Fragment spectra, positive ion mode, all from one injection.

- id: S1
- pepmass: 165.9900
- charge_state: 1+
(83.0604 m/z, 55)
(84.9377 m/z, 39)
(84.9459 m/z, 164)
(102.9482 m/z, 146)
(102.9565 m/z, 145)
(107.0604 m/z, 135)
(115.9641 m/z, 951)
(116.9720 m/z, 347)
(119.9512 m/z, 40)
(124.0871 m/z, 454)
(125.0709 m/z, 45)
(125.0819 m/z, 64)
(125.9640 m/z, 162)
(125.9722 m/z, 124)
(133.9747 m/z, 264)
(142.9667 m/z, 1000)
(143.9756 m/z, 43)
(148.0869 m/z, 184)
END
Likely inorganic or metal-containing ion. Elutes at 8.9 min.

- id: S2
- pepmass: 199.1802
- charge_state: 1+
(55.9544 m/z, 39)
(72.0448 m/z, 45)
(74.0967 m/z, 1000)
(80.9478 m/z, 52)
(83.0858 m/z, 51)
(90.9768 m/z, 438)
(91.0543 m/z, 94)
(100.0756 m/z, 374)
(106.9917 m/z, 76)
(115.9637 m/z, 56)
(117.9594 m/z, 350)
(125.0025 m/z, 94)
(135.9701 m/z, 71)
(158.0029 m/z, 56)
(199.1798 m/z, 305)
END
Best ion formula, uncertain: C11H23N2O+. Elutes at 9.0 min.
Assigned peaks: 199.1798 = precursor; 100.0756 = C5H10NO+ (C6H13N lost); 91.0543 = C7H7+; 83.0858 = C6H11+; 74.0967 = C4H12N+; 72.0448 = C3H6NO+
Structure candidates for C11H22N2O [M+H]+, most likely first: 3-cyclohexyl-1,1-diethylurea, CCN(CC)C(=O)NC1CCCCC1 (0.49); not listed (0.51)

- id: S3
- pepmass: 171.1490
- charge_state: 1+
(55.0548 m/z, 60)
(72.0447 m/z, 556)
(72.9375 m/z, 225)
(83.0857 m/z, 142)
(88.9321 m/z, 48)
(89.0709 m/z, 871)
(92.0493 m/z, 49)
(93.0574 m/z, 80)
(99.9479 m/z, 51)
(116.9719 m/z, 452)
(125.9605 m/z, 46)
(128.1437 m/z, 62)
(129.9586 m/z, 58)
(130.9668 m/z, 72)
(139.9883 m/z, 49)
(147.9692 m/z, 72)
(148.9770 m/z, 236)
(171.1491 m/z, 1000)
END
[M+H]+ of C9H18N2O; best candidate, uncertain: 3-Cyclohexyl-1,1-dimethylurea, CN(C)C(=O)NC1CCCCC1. Elutes at 9.1 min.
Assigned peaks: 171.1491 = precursor; 128.1437 = C8H18N+ (HNCO lost); 92.0493 = C6H6N+ (C3H13NO lost); 89.0709 = C3H9N2O+ (C6H10 lost); 83.0857 = C6H11+ (C3H8N2O lost); 72.0447 = C3H6NO+ (C6H13N lost); 55.0548 = C4H7+
Structure candidates for C9H18N2O [M+H]+, most likely first: 3-Cyclohexyl-1,1-dimethylurea, CN(C)C(=O)NC1CCCCC1 (0.58); not listed (0.42)

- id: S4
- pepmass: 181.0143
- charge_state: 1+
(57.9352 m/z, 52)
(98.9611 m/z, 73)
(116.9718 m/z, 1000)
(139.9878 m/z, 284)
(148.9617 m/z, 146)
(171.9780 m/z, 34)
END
Likely inorganic or metal-containing ion. Elutes at 8.9 min.

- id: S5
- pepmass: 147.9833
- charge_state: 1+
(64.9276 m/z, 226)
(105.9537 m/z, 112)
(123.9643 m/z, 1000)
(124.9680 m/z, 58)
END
Likely inorganic or metal-containing ion. Elutes at 9.0 min.

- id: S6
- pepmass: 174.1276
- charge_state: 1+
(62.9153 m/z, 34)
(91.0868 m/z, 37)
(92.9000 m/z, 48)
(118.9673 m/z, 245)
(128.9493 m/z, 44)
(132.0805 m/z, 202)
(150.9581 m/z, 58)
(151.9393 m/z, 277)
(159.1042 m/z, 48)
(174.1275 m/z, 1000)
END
C12H16N+; most likely C12H15N as [M+H]+. No structure assigned. Elutes at 9.0 min.

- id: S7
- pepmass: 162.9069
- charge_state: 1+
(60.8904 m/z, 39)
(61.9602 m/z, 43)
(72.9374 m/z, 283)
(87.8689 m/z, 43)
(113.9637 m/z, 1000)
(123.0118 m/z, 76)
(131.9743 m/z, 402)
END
Likely inorganic or metal-containing ion. Elutes at 9.1 min.

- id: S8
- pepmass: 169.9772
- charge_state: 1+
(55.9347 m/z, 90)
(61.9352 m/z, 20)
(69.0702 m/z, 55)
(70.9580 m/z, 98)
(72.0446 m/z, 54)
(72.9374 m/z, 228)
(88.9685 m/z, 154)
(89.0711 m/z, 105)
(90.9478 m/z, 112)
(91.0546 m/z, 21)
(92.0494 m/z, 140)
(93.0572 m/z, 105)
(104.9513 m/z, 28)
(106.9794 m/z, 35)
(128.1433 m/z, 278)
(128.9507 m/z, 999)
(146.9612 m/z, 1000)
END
Likely inorganic or metal-containing ion. Elutes at 9.0 min.

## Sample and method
Acquired on: Q Exactive
Study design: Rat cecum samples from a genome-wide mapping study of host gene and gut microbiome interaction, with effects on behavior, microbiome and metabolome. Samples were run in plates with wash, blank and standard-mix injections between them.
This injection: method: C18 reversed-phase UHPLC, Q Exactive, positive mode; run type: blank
Project: SEED - Rat Cecum
